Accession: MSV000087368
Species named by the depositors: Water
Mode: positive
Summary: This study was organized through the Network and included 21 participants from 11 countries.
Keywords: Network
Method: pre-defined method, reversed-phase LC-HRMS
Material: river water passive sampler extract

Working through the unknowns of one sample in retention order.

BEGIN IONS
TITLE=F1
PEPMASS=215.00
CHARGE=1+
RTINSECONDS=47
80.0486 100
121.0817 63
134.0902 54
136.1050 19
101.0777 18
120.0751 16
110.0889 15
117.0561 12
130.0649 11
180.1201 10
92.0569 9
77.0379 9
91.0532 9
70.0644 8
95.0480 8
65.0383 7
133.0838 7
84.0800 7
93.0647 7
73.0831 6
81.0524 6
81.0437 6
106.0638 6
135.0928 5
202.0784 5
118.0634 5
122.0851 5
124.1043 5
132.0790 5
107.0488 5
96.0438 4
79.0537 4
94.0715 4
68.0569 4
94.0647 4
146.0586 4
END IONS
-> Reads as inorganic or metal-containing ion. A better scan would help confirm this. Estimated probability 0.78.

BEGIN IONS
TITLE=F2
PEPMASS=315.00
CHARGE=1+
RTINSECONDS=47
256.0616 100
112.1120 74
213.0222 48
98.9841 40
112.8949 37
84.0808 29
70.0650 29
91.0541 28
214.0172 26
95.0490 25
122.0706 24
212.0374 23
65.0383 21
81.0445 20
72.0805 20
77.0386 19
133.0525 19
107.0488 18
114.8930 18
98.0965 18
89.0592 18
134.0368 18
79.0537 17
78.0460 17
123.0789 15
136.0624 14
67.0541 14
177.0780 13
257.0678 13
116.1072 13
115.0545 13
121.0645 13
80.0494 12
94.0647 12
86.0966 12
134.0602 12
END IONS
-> Reads as inorganic or metal-containing ion. A better scan would help confirm this. Estimated probability 0.78.

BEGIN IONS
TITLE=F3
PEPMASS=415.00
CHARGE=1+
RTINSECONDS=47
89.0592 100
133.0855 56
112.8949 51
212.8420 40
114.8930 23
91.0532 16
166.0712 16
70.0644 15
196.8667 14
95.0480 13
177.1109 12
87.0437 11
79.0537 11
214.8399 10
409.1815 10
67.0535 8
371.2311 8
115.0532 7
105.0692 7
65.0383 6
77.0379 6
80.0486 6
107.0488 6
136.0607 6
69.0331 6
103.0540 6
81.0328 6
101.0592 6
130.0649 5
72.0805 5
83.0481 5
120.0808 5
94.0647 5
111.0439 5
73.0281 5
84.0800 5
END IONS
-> Reads as inorganic or metal-containing ion. A better scan would help confirm this. Estimated probability 0.78.

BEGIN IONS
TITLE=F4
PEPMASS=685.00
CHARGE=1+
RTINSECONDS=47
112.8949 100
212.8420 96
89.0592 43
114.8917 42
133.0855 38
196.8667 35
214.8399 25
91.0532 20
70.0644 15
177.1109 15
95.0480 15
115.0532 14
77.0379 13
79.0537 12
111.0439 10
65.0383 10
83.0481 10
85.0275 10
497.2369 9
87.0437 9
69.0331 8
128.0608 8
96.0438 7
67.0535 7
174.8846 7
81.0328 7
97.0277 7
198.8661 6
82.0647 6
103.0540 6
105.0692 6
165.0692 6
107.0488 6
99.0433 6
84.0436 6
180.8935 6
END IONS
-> Reads as inorganic or metal-containing ion. A better scan would help confirm this. Estimated probability 0.78.

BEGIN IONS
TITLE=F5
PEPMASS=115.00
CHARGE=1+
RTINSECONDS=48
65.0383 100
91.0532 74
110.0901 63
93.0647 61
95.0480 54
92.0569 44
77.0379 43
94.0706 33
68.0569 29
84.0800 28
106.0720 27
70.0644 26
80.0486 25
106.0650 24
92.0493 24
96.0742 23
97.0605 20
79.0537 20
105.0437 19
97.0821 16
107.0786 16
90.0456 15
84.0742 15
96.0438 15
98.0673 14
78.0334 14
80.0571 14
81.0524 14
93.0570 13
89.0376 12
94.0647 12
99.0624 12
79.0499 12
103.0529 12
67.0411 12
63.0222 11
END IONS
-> Reads as inorganic or metal-containing ion. A better scan would help confirm this. Estimated probability 0.78.

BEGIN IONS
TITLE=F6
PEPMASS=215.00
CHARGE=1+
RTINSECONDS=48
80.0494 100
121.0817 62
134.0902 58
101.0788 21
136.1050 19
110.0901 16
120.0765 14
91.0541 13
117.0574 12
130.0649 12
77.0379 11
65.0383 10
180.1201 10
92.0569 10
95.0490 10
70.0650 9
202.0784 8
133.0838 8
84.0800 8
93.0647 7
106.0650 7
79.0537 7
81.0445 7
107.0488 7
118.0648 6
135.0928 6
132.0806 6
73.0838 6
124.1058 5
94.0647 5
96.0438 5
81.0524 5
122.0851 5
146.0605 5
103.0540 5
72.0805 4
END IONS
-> Reads as inorganic or metal-containing ion. A better scan would help confirm this. Estimated probability 0.78.

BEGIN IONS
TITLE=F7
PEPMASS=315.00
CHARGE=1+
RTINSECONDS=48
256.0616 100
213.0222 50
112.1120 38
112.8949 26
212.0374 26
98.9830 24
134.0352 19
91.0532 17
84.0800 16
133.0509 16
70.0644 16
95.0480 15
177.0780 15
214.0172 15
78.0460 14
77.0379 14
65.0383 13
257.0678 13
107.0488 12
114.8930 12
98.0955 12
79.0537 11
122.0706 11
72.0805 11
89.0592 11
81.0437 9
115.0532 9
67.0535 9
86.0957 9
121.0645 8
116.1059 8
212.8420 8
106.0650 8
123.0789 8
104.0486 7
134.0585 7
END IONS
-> Reads as inorganic or metal-containing ion. A better scan would help confirm this. Estimated probability 0.78.

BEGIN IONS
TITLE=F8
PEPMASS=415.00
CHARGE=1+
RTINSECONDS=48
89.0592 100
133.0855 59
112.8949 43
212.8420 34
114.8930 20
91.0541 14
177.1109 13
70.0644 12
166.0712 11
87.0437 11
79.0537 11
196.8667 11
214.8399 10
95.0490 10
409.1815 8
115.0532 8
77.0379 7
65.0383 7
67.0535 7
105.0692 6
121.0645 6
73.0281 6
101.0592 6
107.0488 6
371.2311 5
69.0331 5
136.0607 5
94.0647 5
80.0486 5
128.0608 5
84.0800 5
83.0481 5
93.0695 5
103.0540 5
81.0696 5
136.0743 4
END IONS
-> Reads as inorganic or metal-containing ion. A better scan would help confirm this. Estimated probability 0.78.
